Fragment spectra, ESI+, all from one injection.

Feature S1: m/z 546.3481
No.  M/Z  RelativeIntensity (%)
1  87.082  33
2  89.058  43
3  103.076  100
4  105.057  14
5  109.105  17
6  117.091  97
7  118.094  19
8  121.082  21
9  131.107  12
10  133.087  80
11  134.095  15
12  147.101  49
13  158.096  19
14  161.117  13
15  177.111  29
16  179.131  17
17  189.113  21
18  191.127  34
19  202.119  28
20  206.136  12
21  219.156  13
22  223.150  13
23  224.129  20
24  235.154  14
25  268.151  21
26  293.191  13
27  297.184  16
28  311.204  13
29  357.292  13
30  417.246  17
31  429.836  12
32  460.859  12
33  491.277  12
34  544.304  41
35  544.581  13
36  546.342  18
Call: Low-mass fragments fit 89.058 C4H9O2+, 87.082 C5H11O+. Formula: undetermined. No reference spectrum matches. RT = 306 s

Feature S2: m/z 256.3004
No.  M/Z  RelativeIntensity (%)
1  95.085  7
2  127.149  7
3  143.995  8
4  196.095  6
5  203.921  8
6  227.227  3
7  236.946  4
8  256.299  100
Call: Tentative composition C17H38N+. May be an in-source fragment. RT = 347 s

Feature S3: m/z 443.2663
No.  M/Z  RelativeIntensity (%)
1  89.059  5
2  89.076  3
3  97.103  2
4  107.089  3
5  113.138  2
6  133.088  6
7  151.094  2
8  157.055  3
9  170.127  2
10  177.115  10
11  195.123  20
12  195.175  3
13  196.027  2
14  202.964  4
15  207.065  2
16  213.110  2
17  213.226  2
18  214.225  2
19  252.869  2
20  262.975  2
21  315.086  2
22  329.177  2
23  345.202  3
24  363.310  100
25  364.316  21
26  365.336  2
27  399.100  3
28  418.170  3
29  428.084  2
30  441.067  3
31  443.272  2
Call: Tentatively CCCCCCCCCCCCOCCOCCOCCOCCOS(=O)(=O)O or a related isomer (C20H42O8S, [M+H]+). This scan alone may not settle the call. (p = 0.52). RT = 369 s.
Peaks:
- m/z 89.059 C4H9O2+
- m/z 195.123 C8H19O5+
- m/z 363.310 C20H43O5+ (loss of SO3)
- m/z 443.272 C20H43O8S+ precursor
Structure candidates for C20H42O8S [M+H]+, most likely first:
- CCCCCCCCCCCCOCCOCCOCCOCCOS(=O)(=O)O (52%)
- not listed (48%)

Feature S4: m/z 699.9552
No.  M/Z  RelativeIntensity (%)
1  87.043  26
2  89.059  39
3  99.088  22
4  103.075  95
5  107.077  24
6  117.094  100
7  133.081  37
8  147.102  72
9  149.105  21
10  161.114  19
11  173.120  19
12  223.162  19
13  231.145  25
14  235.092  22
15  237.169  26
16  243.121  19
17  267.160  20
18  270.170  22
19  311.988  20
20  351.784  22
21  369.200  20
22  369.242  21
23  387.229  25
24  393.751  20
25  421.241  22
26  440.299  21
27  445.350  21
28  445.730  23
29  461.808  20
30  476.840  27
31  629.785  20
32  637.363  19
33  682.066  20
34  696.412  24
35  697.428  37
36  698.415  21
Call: Low-mass fragments fit 89.059 C4H9O2+, 87.043 C4H7O2+. Formula: undetermined. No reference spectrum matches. RT = 337 s

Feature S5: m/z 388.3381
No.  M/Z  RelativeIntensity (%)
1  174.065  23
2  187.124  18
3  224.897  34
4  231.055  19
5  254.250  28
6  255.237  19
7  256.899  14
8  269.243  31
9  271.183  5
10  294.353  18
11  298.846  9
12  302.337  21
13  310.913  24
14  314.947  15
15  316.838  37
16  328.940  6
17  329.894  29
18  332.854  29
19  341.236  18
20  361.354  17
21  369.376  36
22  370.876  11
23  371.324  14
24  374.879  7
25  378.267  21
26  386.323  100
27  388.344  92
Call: Tentative composition C22H46NO4+. This scan alone may not settle the call. Much of the strong signal is not assigned to this ion. RT = 352 s

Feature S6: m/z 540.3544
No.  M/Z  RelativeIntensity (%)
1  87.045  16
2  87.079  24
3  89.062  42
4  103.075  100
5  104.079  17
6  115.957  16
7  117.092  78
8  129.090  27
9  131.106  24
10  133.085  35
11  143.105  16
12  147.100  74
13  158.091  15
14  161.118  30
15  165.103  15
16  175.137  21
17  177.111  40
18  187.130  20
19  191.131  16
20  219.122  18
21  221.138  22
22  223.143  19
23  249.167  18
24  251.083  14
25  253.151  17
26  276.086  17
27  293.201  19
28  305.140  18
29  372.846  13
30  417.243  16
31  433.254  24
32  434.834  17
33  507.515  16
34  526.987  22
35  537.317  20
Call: Low-mass fragments fit 89.062 C4H9O2+, 87.045 C4H7O2+. Formula: undetermined. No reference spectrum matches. RT = 320 s

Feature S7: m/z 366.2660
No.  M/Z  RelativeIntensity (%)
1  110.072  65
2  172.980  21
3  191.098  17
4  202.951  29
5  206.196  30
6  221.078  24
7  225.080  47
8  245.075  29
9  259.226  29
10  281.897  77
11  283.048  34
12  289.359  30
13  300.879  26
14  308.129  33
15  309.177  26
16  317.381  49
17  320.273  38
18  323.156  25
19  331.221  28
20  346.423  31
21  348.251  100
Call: Tentative composition C21H36NO4+. This scan alone may not settle the call. Much of the strong signal is not assigned to this ion. RT = 299 s

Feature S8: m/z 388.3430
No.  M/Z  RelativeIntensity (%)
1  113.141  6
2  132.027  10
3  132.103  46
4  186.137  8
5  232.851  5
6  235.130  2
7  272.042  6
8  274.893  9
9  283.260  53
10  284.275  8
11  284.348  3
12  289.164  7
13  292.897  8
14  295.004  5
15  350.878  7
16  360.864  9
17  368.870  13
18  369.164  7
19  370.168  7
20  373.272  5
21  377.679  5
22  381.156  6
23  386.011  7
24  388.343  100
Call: Tentative composition C22H46NO4+. This scan alone may not settle the call. RT = 364 s

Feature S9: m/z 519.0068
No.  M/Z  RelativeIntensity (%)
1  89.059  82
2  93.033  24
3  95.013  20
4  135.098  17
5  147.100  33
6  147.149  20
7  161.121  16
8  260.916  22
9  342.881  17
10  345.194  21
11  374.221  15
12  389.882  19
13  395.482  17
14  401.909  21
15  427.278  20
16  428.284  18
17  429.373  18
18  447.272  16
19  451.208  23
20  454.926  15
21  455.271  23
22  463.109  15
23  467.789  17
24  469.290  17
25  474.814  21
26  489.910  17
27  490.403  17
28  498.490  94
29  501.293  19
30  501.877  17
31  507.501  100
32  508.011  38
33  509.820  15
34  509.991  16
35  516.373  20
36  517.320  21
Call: Low-mass fragments fit 147.149 C7H19N2O+, 89.059 C4H9O2+. Formula: undetermined. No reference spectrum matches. RT = 300 s

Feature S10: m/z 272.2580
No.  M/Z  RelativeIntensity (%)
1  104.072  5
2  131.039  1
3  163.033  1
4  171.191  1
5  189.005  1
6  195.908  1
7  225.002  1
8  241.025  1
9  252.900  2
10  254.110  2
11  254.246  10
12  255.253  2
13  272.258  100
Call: Tentative composition C16H34NO2+. (p = 0.87). RT = 292 s.
Peaks:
- m/z 104.072 C4H10NO2+
- m/z 254.246 C16H32NO+ (loss of H2O)
- m/z 272.258 C16H34NO2+ precursor
Structure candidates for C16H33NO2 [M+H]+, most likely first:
- 3-dehydrohexadecasphinganine, CCCCCCCCCCCCCC(=O)C(N)CO (14%)
- not listed (86%)

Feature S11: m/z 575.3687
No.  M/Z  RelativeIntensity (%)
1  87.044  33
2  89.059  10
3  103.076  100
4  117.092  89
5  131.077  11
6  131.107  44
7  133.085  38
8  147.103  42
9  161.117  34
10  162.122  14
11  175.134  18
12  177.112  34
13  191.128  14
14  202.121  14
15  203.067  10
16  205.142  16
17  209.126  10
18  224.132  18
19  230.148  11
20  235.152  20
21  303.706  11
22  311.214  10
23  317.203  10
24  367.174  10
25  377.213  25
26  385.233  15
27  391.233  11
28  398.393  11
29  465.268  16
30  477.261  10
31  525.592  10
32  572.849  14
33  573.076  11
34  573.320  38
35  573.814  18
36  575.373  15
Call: Low-mass fragments fit 89.059 C4H9O2+, 87.044 C4H7O2+. Formula: undetermined. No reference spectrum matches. RT = 318 s

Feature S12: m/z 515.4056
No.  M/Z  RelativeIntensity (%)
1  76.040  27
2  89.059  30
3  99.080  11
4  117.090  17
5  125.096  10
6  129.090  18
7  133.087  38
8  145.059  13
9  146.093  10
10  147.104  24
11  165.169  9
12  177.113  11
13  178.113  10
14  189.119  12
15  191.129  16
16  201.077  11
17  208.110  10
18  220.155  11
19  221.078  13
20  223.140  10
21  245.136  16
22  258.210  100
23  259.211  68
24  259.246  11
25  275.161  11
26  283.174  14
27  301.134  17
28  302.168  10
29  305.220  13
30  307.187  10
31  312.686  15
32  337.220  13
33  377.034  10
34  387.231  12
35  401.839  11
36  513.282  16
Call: The ion is C28H55N2O6+. This scan alone may not settle the call. (p = 0.96). RT = 327 s.
Peaks:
- m/z 76.040 C2H6NO2+
- m/z 99.080 C6H11O+
- m/z 117.090 C6H13O2+
- m/z 125.096 C8H13O+
- m/z 129.090 C7H13O2+
- m/z 191.129 C9H19O4+
- m/z 201.077 C9H13O5+
- m/z 220.155 C10H22NO4+
- m/z 221.078 C7H13N2O6+
- m/z 245.136 C12H21O5+
- m/z 275.161 C12H23N2O5+
- m/z 307.187 C13H27N2O6+

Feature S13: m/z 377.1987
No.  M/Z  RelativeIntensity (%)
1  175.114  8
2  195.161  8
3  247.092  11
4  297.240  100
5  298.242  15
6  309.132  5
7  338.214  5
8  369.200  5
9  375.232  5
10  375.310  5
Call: Tentatively 2-(2-dodecoxyethoxy)ethyl hydrogen sulfate, CCCCCCCCCCCCOCCOCCOS(=O)(=O)O or a related isomer (C16H34O6S, [M+Na]+). (p = 0.59). RT = 359 s.
Peaks:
- m/z 297.240 C16H34NaO3+ (loss of SO3)
Structure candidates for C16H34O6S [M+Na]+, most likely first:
- 2-(2-dodecoxyethoxy)ethyl hydrogen sulfate, CCCCCCCCCCCCOCCOCCOS(=O)(=O)O (59%)
- not listed (41%)

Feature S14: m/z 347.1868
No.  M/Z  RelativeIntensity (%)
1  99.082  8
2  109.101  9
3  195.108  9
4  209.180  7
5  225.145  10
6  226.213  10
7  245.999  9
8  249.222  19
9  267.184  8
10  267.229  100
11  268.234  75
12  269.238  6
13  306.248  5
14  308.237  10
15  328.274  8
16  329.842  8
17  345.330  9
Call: Tentative composition C18H28NaO5+. Another ion of the same compound would help confirm this. Much of the strong signal is not assigned to this ion. RT = 360 s

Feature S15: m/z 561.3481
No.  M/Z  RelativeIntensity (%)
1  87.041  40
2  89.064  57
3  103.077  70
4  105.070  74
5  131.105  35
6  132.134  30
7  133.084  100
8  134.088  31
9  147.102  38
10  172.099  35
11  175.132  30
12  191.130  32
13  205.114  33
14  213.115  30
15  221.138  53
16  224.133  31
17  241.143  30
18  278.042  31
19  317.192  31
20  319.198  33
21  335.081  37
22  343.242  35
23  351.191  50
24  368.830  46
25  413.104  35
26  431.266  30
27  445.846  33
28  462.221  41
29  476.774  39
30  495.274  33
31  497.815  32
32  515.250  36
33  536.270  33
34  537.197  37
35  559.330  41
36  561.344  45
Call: Tentative composition C25H53O13+. Much of the strong signal is not assigned to this ion. RT = 297 s

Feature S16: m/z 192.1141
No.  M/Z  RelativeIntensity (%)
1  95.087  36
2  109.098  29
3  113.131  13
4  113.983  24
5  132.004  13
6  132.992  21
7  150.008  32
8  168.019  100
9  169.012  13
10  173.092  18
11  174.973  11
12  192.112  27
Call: Low-mass fragments fit 113.131 C8H17+, 95.087 C7H11+. Formula: undetermined. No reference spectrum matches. RT = 368 s

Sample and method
Sample origin: Homo sapiens
Mass spectrometer: maXis
Study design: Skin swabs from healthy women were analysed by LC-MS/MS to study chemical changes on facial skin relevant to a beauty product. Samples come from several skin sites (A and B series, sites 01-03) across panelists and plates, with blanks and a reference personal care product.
Material: facial skin swab
Clinical group: healthy
Extract: ethanol-water 1:1
Method: C18 reverse phase, ESI positive, maXis
Title: Shiseido skin samples
Keywords: skin, beauty products
Repository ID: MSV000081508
